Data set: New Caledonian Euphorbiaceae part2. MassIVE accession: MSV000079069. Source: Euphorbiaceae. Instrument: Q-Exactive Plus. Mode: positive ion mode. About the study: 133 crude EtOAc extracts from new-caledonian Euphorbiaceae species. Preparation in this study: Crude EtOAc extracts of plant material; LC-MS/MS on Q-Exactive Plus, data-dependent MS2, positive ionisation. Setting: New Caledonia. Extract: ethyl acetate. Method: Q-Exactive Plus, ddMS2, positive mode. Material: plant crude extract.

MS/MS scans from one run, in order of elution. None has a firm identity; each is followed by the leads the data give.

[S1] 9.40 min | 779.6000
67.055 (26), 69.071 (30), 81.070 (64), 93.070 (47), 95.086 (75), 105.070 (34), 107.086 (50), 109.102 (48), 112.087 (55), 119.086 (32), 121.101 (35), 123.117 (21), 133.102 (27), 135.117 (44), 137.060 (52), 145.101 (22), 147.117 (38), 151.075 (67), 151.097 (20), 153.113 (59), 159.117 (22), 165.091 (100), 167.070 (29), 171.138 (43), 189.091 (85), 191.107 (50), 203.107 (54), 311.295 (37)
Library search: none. No formula scored well. Small ions: 171.138 C10H19O2+, 159.117 C12H15+, 153.113 C7H13N4+, 147.117 C11H15+, 145.101 C11H13+, 123.117 C9H15+, 119.086 C9H11+, 112.087 C5H10N3+, 109.102 C8H13+, 107.086 C8H11+, 105.070 C8H9+, 95.086 C7H11+, 93.070 C7H9+, 81.070 C6H9+, 69.071 C5H9+.

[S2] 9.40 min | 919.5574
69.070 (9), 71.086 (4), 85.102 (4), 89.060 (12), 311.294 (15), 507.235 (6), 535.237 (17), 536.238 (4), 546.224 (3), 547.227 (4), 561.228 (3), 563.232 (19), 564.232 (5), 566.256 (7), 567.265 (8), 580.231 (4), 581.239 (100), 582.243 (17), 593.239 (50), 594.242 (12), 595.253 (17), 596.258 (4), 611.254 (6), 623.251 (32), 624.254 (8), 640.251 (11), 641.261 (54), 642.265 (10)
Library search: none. No formula scored well. Small ions: 89.060 C4H9O2+, 69.070 C5H9+.

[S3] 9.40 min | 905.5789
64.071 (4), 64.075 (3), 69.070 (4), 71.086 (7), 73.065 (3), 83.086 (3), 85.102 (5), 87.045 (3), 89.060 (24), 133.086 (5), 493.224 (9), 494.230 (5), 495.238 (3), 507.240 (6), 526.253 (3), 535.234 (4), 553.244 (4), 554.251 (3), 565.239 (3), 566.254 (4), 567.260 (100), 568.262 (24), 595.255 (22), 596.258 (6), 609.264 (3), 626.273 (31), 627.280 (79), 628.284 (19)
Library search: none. No formula scored well. Small ions: 89.060 C4H9O2+, 85.102 C6H13+, 71.086 C5H11+. Often a marker: 89.060 (polyethylene glycol unit); isomers are possible.

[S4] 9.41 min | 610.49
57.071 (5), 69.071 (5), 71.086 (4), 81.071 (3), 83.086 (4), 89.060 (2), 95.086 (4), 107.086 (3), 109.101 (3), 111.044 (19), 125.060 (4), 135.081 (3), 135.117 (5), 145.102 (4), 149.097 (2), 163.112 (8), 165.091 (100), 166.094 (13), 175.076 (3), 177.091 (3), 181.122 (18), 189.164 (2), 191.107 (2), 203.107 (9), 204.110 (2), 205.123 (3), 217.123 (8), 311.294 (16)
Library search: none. No formula scored well. Small ions: 163.112 C11H15O+, 111.044 C6H7O2+.

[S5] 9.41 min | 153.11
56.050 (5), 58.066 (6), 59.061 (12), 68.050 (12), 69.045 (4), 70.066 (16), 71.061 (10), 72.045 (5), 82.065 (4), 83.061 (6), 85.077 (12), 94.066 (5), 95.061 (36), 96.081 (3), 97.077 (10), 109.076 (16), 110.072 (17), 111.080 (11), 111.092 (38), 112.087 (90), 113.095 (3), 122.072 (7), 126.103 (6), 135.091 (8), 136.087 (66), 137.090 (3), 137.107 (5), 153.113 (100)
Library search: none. No formula scored well. Small ions: 85.077 C4H9N2+, 71.061 C3H7N2+, 70.066 C4H8N+. Often a marker: 70.066 (proline immonium); isomers are possible.

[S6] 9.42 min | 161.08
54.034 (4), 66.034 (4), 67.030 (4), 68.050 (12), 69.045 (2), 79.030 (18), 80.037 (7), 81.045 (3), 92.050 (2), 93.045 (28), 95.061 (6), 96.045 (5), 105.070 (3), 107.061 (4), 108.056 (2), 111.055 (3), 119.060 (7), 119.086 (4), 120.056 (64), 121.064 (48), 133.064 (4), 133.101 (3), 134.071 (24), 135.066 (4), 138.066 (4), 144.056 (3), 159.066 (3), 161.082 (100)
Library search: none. No formula scored well. Small ions: 107.061 C6H7N2+, 96.045 C5H6NO+, 95.061 C5H7N2+, 93.045 C5H5N2+, 79.030 C4H3N2+, 68.050 C4H6N+, 67.030 C3H3N2+, 66.034 C4H4N+, 54.034 C3H4N+.

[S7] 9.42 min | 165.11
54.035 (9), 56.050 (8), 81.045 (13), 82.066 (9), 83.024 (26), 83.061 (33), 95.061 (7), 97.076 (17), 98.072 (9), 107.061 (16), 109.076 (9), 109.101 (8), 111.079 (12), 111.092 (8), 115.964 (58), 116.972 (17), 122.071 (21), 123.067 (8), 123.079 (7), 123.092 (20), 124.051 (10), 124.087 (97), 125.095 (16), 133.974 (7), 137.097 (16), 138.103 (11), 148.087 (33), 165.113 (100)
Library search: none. No formula scored well. Small ions: 111.092 C6H11N2+, 98.072 C4H8N3+, 97.076 C5H9N2+, 83.061 C4H7N2+, 82.066 C5H8N+, 56.050 C3H6N+, 54.035 C3H4N+.

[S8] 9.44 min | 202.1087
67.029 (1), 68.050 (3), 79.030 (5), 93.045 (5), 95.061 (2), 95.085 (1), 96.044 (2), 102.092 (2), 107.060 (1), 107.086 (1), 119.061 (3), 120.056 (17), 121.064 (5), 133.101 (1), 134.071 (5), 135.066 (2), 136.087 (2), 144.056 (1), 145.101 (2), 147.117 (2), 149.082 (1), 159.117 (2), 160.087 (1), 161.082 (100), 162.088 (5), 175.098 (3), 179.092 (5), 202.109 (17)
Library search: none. No formula scored well. Small ions: 161.082 C8H9N4+, 134.071 C7H8N3+, 120.056 C6H6N3+, 93.045 C5H5N2+, 79.030 C4H3N2+.
